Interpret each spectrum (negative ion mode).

Spectrum(title="S1", selected_ion_mz=174.9567, peaks=[(78.959, 0.417, "O3P- metaphosphate"), (156.946, 1.000, "CH3O5P2- loss of H2O"), (174.957, 0.224, "CH5O6P2- (precursor)")])
Annotation: Likely Medronic acid, O=P(O)(O)CP(=O)(O)O (CH6O6P2, [M-H]-). Likely class: Organic phosphonic acids and derivatives. Retention time: 17.1 min. CE 40.
Possible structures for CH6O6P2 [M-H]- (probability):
- Medronic acid, O=P(O)(O)CP(=O)(O)O, p=81%
- something else, p=19%

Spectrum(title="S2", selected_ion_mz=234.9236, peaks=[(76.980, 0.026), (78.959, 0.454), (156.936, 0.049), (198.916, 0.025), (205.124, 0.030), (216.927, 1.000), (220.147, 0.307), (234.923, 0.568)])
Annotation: Reads as inorganic or metal-containing ion. The spectrum may be mixed. Retention time: 17.1 min. CE 40.

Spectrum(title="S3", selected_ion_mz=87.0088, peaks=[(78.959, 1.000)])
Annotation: Best ion formula, uncertain: C3H3O3-. Some main peaks are unassigned, so the spectrum may be mixed. The spectrum may be mixed. Retention time: 17.1 min. CE 40.

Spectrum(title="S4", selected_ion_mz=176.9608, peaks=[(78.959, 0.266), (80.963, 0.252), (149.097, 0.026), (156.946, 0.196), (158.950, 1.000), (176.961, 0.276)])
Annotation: Reads as inorganic or metal-containing ion. Retention time: 17.1 min. CE 40.

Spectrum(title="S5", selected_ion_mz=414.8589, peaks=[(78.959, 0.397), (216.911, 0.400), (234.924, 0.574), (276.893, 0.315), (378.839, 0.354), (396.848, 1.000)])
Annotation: Reads as inorganic or metal-containing ion. Retention time: 17.1 min. CE 40.

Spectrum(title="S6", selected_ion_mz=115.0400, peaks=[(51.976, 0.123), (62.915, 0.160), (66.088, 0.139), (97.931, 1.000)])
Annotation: Best ion formula, uncertain: C5H7O3-. The spectrum may be mixed. Retention time: 17.2 min. CE 40.

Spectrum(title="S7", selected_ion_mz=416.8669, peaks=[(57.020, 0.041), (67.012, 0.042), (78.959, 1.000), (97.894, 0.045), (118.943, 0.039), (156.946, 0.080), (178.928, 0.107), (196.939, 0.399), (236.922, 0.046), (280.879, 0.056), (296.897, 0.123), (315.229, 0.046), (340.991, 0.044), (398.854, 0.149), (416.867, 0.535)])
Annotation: Reads as inorganic or metal-containing ion. Retention time: 17.2 min. CE 40.

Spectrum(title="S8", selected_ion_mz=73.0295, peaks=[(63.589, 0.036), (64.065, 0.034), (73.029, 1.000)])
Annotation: Best ion formula, uncertain: C3H5O2-. This scan alone may not settle the call. Retention time: 17.2 min. CE 40.

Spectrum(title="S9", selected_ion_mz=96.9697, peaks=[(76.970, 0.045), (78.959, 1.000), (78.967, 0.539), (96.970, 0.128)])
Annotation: Reads as inorganic or metal-containing ion. This scan alone may not settle the call. Retention time: 17.2 min. CE 40.

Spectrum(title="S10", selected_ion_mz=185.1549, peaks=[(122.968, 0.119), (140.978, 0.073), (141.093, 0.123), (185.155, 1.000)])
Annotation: Ion C11H21O2-, likely [M-H]- of C11H22O2; structure open. The spectrum may be mixed. Retention time: 17.2 min. CE 40.

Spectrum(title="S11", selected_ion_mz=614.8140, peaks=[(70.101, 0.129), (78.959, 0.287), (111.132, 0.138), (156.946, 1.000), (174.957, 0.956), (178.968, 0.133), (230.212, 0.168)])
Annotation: Reads as inorganic or metal-containing ion. Retention time: 17.2 min. CE 40.

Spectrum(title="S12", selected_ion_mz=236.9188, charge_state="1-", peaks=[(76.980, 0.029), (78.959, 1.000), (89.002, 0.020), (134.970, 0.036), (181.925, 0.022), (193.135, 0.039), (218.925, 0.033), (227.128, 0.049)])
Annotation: Reads as inorganic or metal-containing ion. The spectrum may be mixed. Retention time: 17.2 min. CE 40.

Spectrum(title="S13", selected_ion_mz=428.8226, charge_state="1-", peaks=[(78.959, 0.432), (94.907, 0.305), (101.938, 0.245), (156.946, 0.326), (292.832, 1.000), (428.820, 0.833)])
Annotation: Reads as inorganic or metal-containing ion. Retention time: 17.2 min. CE 40.

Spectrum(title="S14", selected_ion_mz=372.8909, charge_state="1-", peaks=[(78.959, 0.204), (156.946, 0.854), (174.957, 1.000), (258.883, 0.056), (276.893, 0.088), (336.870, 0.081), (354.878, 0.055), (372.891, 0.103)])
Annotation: Reads as inorganic or metal-containing ion. The spectrum may be mixed. Retention time: 17.2 min. CE 40.

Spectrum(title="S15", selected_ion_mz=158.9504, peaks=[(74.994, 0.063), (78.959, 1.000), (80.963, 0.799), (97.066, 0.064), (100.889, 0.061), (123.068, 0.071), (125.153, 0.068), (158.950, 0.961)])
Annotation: Reads as inorganic or metal-containing ion. The spectrum may be mixed. Retention time: 17.2 min. CE 40.

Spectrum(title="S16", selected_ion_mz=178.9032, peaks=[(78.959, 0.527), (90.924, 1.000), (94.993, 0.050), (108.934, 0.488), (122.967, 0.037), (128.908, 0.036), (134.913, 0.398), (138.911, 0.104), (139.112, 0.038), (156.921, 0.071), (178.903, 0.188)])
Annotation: Reads as inorganic or metal-containing ion. Retention time: 17.3 min. CE 40.

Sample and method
Acquired on: Thermo Q Exactive HF-X Orbitrap
Sample metadata: run type: pooled QC; method: negative ion data-dependent MS/MS; chromatography: HILIC; SeQuant ZIC- pHILIC (150 x 2.1mm,5um); material: Blood (serum)
Dataset: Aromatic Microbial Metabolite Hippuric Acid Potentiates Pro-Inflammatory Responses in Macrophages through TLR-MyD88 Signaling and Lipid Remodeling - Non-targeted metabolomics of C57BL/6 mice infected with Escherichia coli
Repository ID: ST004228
